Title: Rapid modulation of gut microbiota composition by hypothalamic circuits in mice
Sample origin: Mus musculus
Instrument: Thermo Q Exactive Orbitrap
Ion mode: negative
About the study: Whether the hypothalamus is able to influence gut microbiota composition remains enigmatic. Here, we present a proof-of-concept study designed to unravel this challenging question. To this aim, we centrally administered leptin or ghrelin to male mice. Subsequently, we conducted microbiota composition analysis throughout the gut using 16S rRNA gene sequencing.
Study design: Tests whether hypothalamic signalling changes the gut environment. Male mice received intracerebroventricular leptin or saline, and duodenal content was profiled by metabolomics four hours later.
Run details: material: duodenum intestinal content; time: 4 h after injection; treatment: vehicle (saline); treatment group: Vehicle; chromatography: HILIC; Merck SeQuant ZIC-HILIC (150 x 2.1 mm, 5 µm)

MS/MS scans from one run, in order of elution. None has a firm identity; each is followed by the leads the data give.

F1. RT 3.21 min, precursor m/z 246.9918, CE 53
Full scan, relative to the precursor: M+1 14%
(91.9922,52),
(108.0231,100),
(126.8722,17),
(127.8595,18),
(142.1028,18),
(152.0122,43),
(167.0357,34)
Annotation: Likely formula C8H8O7S ([M-H]-, ion C8H7O7S-).

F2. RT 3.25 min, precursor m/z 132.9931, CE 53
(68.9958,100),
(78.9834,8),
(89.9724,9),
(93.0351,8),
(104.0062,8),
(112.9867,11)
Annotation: Neutral losses: HF to 112.9867.

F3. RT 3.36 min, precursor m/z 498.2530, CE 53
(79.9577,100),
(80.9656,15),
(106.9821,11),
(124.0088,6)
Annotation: Likely formula C25H41NO7S ([M-H]-, ion C25H40NO7S-). (p = 0.72) The spectrum may be mixed.
Peaks: 80.9656 HO3S-
Chance of each structure for C25H41NO7S [M-H]-: CC(CC(=O)NCCS(=O)(=O)O)C1CCC2C3C(=O)CC4CC(O)CCC4(C)C3CC(O)C12C (in silico) (0.12); none of these (0.88)

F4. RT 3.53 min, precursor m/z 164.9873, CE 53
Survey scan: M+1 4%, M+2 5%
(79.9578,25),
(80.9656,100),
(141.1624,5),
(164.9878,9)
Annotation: Likely inorganic or metal-containing ion. A better scan would help confirm this. (p = 0.78)

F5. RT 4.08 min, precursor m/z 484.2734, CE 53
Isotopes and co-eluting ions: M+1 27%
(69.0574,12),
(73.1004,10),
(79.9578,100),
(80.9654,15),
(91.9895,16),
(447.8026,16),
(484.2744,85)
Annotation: Likely formula C25H43NO6S ([M-H]-, ion C25H42NO6S-). A better scan would help confirm this. (p = 0.75).
Peaks: 80.9654 HO3S-; 484.2744 C25H42NO6S- (precursor)
Chance of each structure for C25H43NO6S [M-H]-: CC(CCC(=O)NCS(=O)(=O)O)C1CCC2C3C(O)CC4CC(O)CCC4(C)C3CCC12C (0.28); CC(CC(=O)NCCS(=O)(=O)O)C1CCC2C3C(O)CC4CC(O)CCC4(C)C3CCC12C (0.14); COC(=O)CCC(C)C1CCC2C3C(NS(=O)(=O)O)CC4CC(O)CCC4(C)C3CCC12C (0.03); CC(CC(=O)NCCS(=O)(=O)O)C1CCC2C1C(C)CC1C2C(O)CC2CC(O)CCC21C (0.03); none of these (0.52)

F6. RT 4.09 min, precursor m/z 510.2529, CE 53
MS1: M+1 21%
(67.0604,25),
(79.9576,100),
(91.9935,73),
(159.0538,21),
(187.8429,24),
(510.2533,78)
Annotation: Tentative formulas, best first: C26H40NO7S- (score 0.46, explains 70%).

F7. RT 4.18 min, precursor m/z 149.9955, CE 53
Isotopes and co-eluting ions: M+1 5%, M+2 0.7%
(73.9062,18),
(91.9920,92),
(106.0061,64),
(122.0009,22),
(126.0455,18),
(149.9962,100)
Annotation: Neutral losses: CO to 122.0009, CO2 to 106.0061.

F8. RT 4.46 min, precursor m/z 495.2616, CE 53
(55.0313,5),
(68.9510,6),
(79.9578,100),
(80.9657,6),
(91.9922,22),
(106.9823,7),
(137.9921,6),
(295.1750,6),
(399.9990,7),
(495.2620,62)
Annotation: Likely formula C26H41NO6S ([M-H]-, ion C26H40NO6S-). Class: Steroids and steroid derivatives. The selected precursor is its M+1 isotope peak. (p = 0.78)

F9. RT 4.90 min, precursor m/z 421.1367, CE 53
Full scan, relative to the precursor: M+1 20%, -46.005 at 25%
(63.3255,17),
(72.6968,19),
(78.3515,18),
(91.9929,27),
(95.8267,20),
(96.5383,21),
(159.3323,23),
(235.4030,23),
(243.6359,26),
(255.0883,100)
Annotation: Composition C18H21N4O8-; not identified further. A better scan would help confirm this. Much of the strong signal is not assigned to this ion.

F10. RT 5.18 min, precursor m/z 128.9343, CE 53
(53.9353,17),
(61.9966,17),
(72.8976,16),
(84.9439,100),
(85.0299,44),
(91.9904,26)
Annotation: Neutral losses: CO2 to 84.9439. The spectrum may be mixed.

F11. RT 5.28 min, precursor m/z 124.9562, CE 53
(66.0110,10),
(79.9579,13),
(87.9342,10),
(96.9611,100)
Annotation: Likely inorganic or metal-containing ion. (p = 0.65)

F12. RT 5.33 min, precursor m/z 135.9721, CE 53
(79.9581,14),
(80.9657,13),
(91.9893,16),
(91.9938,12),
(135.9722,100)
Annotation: Likely inorganic or metal-containing ion. (p = 0.80)

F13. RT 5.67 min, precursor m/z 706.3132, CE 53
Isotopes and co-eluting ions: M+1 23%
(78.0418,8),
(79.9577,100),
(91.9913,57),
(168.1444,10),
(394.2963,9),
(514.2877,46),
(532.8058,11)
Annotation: Tentative formulas, best first: C39H46F2N3O5S- (score 0.30, explains 75%).

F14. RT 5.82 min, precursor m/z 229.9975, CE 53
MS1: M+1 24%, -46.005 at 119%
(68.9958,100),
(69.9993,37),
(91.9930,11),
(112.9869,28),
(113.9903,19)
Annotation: Composition C4H3F6O4-; not identified further. The selected precursor is its M+1 isotope peak. (p = 0.90)

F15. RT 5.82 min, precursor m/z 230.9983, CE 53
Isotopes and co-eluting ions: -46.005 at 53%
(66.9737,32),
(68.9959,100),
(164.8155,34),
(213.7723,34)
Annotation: Likely inorganic or metal-containing ion. (p = 0.65)

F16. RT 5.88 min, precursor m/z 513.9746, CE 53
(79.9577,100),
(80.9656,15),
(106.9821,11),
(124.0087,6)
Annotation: Likely inorganic or metal-containing ion. (p = 0.80) The spectrum may be mixed.

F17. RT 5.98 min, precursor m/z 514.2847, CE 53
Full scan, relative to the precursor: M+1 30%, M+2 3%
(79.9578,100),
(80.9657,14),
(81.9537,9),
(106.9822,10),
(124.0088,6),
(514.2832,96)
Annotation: [M-H]- of C26H45NO7S; probably Taurocholic acid, CC(CCC(=O)NCCS(=O)(=O)O)C1CCC2C3C(O)CC4CC(O)CCC4(C)C3CC(O)C12C or a near isomer. Class: Steroids and steroid derivatives. (p = 0.74).
Peaks: 80.9657 HO3S-; 514.2832 C26H44NO7S- (precursor)
Chance of each structure for C26H45NO7S [M-H]-: taurohyocholic acid, CC(CCC(=O)NCCS(=O)(=O)O)C1CCC2C3C(O)C(O)C4CC(O)CCC4(C)C3CCC12C (0.07); Taurocholic acid, CC(CCC(=O)NCCS(=O)(=O)O)C1CCC2C3C(O)CC4CC(O)CCC4(C)C3CC(O)C12C (0.06); CC(CCC(=O)NCCS(=O)(=O)O)C1CCC2C3(O)CCC4CC(O)CCC4(C)C3CC(O)C12C (0.04); none of these (0.83)

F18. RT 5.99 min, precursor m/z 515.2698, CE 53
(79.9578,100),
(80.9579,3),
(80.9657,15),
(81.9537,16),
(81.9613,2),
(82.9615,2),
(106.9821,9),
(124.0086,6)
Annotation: Best ion formula, uncertain: C26H43O8S-. Class: Steroids and steroid derivatives. (p = 0.79) The spectrum may be mixed.
Peaks: 80.9657 HO3S-
Chance of each structure for C26H44O8S [M-H]-: CC(CCC(=O)OCCS(=O)(=O)O)C1CCC2C3C(O)CC4CC(O)CCC4(C)C3CC(O)C12C (0.22); CC(CCC(=O)OCCS(=O)(=O)O)C1CCC2C3C(O)C(O)C4CC(O)CCC4(C)C3CCC12C (in silico) (0.03); none of these (0.75)

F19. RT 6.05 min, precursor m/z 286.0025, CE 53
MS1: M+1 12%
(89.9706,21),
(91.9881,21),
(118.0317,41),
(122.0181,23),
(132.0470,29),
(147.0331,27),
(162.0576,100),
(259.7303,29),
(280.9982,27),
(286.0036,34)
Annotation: Best ion formula, uncertain: C10H8NO7S-. A better scan would help confirm this.

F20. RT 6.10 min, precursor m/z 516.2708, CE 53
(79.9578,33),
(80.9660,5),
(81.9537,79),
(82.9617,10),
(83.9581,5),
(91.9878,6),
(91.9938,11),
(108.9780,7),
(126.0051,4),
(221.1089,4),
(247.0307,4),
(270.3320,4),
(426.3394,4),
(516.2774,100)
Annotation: Best ion formula, uncertain: C26H43O8S-. The selected precursor is its M+1 isotope peak.

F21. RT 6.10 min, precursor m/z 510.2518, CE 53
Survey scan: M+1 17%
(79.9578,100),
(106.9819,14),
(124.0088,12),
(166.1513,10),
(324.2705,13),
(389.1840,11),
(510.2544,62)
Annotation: Best ion formula, uncertain: C26H40NO7S-. Class: Steroids and steroid derivatives. (p = 0.68).
Peaks: 106.9819 C2H3O3S-; 324.2705 C23H34N-; 389.1840 C21H27NO6-•; 510.2544 C26H40NO7S- (precursor)

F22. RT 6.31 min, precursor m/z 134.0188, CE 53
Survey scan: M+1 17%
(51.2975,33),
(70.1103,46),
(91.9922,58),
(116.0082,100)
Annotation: Best ion formula, uncertain: C5HN4O-. The selected precursor is its M+1 isotope peak.

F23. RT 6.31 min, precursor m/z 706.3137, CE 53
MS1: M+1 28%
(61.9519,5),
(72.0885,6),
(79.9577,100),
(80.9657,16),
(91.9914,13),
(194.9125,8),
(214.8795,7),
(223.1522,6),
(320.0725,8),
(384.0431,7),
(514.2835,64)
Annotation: Tentative formulas, best first: C39H46F2N3O5S- (score 0.21, explains 77%).

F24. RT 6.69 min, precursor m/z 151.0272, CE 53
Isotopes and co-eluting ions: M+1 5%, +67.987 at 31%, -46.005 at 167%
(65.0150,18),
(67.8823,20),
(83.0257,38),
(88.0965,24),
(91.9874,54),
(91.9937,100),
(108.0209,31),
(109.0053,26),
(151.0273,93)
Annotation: Neutral losses: HNCO to 108.0209. Low-mass fragments fit 108.0209 C4H2N3O-.

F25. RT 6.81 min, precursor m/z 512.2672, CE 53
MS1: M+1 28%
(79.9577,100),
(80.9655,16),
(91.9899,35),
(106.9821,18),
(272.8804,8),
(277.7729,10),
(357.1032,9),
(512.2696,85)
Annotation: Best ion formula, uncertain: C26H42NO7S-. A better scan would help confirm this. (p = 0.77).
Peaks: 80.9655 HO3S-; 512.2696 C26H42NO7S- (precursor)

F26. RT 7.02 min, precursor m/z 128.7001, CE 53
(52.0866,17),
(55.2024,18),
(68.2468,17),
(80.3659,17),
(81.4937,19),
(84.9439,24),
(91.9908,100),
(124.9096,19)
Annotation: Likely inorganic or metal-containing ion. A better scan would help confirm this. (p = 0.78) The spectrum may be mixed.

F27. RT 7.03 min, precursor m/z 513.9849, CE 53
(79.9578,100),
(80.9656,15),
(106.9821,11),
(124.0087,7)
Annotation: Likely inorganic or metal-containing ion. (p = 0.80) The spectrum may be mixed.

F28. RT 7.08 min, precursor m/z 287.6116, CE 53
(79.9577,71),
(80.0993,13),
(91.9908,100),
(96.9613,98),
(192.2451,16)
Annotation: Likely inorganic or metal-containing ion. A better scan would help confirm this. (p = 0.78)

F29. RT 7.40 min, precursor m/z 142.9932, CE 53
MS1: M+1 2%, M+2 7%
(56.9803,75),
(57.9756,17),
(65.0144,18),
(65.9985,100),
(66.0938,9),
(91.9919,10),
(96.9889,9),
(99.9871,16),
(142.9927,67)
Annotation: Best ion formula, uncertain: C4H3N2O2S-. (p = 0.85).
Peaks: 56.9803 C2HS-; 57.9756 CNS-; 65.0144 C3HN2-; 65.9985 C3NO-; 99.9871 C3H2NOS-; 142.9927 C4H3N2O2S- (precursor)
